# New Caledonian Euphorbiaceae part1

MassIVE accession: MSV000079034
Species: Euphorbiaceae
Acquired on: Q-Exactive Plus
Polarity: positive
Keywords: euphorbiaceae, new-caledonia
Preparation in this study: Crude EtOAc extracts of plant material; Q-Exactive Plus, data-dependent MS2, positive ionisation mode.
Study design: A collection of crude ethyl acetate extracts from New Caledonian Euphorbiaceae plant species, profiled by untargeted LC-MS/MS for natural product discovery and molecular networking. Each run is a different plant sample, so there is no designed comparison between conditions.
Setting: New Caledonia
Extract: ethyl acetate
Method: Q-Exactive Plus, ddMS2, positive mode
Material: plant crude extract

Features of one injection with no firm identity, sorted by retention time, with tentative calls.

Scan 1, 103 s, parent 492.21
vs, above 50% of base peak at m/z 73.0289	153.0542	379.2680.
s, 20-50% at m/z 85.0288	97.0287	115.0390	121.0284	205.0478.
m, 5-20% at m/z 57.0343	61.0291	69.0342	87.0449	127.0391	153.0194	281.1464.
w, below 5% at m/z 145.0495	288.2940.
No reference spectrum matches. No confident formula. Fragments with one fitting formula: 127.0391 C6H7O3+, 115.0390 C5H7O3+, 97.0287 C5H5O2+, 85.0288 C4H5O2+, 73.0289 C3H5O2+, 69.0342 C4H5O+, 61.0291 C2H5O2+.

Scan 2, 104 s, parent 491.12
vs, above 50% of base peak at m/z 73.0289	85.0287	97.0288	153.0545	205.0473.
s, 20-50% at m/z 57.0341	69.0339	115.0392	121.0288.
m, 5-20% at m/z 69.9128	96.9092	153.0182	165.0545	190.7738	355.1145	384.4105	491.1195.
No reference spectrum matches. No confident formula. Fragments with one fitting formula: 115.0392 C5H7O3+, 97.0288 C5H5O2+, 85.0287 C4H5O2+, 73.0289 C3H5O2+, 69.0339 C4H5O+, 57.0341 C3H5O+.

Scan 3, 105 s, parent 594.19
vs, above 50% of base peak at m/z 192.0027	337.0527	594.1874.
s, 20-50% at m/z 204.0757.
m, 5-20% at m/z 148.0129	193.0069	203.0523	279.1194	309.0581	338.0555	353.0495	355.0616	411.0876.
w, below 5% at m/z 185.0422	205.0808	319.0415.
Likely formula C26H34O14 ([M+Na]+, ion C26H34NaO14+). The selected precursor is its M+1 isotope peak. (p = 0.78)

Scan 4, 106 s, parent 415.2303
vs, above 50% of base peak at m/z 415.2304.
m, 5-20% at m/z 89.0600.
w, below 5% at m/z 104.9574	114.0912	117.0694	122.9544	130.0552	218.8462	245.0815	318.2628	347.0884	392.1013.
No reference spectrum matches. No confident formula. Fragments with one fitting formula: 117.0694 C9H9+, 114.0912 C6H12NO+, 89.0600 C4H9O2+.

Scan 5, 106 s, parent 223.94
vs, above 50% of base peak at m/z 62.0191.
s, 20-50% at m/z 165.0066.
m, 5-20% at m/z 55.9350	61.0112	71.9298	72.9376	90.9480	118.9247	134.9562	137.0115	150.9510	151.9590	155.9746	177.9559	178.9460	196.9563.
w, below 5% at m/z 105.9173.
Likely inorganic or metal-containing ion. This scan alone may not settle the call. (p = 0.78)

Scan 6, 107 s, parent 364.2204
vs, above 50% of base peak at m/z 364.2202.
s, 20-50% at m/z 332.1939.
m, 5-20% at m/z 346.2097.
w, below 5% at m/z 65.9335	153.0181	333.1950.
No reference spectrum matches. No confident formula.

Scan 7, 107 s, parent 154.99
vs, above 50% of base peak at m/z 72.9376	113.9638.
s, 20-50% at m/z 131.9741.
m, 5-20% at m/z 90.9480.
Likely inorganic or metal-containing ion. (p = 0.80)

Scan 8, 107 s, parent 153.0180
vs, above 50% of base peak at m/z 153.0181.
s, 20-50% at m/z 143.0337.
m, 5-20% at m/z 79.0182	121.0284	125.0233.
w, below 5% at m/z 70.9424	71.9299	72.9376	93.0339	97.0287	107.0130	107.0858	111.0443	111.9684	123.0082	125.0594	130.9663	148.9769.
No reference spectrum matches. No confident formula. Fragments with one fitting formula: 125.0233 C6H5O3+, 97.0287 C5H5O2+, 93.0339 C6H5O+, 79.0182 C5H3O+.

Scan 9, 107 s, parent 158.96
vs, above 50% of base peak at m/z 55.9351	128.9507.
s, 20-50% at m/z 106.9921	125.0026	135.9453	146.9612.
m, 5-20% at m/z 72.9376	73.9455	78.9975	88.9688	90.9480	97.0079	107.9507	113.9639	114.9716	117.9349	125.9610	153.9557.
Likely inorganic or metal-containing ion. (p = 0.80)

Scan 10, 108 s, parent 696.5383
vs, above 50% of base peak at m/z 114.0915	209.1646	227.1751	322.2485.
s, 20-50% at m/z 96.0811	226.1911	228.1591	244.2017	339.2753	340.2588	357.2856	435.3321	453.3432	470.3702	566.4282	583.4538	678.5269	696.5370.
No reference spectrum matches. No confident formula. Fragments with one fitting formula: 114.0915 C6H12NO+, 96.0811 C6H10N+.

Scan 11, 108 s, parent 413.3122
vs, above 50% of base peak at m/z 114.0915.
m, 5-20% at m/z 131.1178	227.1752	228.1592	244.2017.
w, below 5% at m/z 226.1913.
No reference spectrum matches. No confident formula. Fragments with one fitting formula: 131.1178 C6H15N2O+, 114.0915 C6H12NO+.

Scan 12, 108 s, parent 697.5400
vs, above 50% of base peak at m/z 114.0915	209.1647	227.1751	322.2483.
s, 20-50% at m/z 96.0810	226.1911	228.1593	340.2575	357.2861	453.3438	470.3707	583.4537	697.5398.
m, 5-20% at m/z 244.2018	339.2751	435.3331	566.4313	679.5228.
Likely formula C36H69N7O6 ([M+H]+, ion C36H70N7O6+). The selected precursor is its M+1 isotope peak. (p = 0.73)

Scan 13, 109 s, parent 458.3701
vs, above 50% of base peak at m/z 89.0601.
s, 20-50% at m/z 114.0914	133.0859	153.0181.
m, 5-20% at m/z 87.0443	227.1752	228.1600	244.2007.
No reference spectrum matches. No confident formula. Fragments with one fitting formula: 114.0914 C6H12NO+, 89.0601 C4H9O2+, 87.0443 C4H7O2+.

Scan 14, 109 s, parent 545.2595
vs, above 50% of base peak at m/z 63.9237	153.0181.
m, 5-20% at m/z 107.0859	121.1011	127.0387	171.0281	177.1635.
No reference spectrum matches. No confident formula. Fragments with one fitting formula: 107.0859 C8H11+.

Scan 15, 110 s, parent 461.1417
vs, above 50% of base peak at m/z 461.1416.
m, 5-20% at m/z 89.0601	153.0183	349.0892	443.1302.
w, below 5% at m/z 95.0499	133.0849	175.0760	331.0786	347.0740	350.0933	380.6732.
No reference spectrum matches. No confident formula. Fragments with one fitting formula: 95.0499 C6H7O+, 89.0601 C4H9O2+.

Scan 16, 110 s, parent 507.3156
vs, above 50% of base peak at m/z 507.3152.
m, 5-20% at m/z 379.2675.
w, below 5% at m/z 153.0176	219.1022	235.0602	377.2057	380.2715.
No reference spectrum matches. No confident formula.

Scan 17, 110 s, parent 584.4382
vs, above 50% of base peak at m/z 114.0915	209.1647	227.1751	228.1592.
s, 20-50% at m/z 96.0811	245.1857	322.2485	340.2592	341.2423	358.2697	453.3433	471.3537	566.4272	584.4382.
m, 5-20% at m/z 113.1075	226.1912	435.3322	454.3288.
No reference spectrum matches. No confident formula. Fragments with one fitting formula: 114.0915 C6H12NO+, 113.1075 C6H13N2+, 96.0811 C6H10N+.

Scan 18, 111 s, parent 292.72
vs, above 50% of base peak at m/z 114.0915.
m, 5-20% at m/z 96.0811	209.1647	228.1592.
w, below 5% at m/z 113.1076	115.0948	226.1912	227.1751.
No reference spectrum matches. No confident formula.

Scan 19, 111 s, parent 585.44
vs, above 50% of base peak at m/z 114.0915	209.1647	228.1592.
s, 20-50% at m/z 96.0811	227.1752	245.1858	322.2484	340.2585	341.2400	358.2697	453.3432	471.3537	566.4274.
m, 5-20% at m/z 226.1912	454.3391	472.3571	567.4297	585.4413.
Tentatively NCCCCCC(=O)NCCCCCC(=O)NCCCCCC(=O)NCCCCCC(=O)NCCCCCC(=O)O (C30H57N5O6, [M+H]+). The selected precursor is its M+1 isotope peak. (p = 0.61)

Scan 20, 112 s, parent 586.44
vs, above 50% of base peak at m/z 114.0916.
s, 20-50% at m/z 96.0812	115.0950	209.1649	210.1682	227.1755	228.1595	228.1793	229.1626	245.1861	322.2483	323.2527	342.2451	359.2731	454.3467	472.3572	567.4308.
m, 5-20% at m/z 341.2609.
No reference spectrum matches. No confident formula. Fragments with one fitting formula: 114.0916 C6H12NO+, 96.0812 C6H10N+.

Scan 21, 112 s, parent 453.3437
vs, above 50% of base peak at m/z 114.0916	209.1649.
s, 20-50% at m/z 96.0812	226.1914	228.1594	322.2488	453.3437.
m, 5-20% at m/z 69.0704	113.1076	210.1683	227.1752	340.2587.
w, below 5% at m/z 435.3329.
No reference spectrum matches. No confident formula. Fragments with one fitting formula: 114.0916 C6H12NO+, 113.1076 C6H13N2+, 96.0812 C6H10N+, 69.0704 C5H9+.

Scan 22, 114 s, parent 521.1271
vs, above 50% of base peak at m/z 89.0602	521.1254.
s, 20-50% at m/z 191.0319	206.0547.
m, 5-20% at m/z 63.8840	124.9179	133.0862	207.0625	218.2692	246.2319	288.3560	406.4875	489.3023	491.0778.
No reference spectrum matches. No confident formula. Fragments with one fitting formula: 89.0602 C4H9O2+.

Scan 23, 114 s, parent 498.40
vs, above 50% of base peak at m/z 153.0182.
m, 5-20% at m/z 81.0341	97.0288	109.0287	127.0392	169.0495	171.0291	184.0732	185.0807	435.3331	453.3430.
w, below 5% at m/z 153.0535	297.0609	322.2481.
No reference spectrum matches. No confident formula. Fragments with one fitting formula: 171.0291 C7H7O5+, 127.0392 C6H7O3+, 109.0287 C6H5O2+, 97.0288 C5H5O2+, 81.0341 C5H5O+.

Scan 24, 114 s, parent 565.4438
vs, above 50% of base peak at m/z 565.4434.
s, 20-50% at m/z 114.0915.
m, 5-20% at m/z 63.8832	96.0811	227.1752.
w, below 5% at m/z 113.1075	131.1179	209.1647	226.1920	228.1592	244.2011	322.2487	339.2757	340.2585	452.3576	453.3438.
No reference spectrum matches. No confident formula. Fragments with one fitting formula: 131.1179 C6H15N2O+, 114.0915 C6H12NO+, 113.1075 C6H13N2+, 96.0811 C6H10N+.

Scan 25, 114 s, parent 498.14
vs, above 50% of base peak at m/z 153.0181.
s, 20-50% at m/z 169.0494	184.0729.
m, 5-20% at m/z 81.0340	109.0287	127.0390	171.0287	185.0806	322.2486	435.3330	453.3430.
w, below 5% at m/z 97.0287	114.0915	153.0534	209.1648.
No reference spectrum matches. No confident formula. Fragments with one fitting formula: 127.0390 C6H7O3+, 109.0287 C6H5O2+, 81.0340 C5H5O+.
